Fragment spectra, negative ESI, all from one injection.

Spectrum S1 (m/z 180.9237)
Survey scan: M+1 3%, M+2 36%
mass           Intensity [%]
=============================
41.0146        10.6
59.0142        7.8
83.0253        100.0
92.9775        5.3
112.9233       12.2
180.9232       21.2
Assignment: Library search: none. No formula scored well. RT 713 s. Energy setting: 77.

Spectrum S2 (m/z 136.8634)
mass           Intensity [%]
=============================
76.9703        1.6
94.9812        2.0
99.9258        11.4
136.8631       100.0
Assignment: Likely inorganic or metal-containing ion. RT 712 s. Energy setting: 77.

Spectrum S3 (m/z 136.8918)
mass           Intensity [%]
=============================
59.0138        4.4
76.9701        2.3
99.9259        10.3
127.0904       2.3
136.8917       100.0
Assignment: Likely inorganic or metal-containing ion. This scan alone may not settle the call. The spectrum may be mixed. RT 714 s. Energy setting: 77.

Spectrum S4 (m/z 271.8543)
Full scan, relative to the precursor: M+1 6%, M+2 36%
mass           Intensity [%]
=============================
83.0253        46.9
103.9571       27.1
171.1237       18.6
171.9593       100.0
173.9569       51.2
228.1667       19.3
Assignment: Likely inorganic or metal-containing ion. RT 713 s. Energy setting: 77.

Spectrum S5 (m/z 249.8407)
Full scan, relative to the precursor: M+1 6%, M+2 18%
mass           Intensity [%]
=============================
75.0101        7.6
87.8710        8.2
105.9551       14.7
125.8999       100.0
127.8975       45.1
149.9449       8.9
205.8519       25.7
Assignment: Likely inorganic or metal-containing ion. RT 713 s. Energy setting: 77.

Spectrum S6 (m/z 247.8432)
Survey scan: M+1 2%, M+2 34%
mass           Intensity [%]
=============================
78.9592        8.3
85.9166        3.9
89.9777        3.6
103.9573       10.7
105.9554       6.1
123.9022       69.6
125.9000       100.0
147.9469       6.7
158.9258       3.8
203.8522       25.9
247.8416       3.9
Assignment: Likely inorganic or metal-containing ion. RT 714 s. Energy setting: 77.

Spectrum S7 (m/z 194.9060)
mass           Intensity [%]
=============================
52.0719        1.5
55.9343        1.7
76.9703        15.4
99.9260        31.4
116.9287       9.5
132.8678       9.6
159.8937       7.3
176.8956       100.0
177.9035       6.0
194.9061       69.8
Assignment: Likely inorganic or metal-containing ion. RT 713 s. Energy setting: 77.

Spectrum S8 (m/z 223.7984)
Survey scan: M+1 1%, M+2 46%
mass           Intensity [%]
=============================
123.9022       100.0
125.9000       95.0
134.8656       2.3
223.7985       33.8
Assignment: Likely inorganic or metal-containing ion. This scan alone may not settle the call. RT 714 s. Energy setting: 77.

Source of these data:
Acquired on: Thermo Orbitrap Exploris 240
Run type: blank
Run details: material: Bacterial cells
Study: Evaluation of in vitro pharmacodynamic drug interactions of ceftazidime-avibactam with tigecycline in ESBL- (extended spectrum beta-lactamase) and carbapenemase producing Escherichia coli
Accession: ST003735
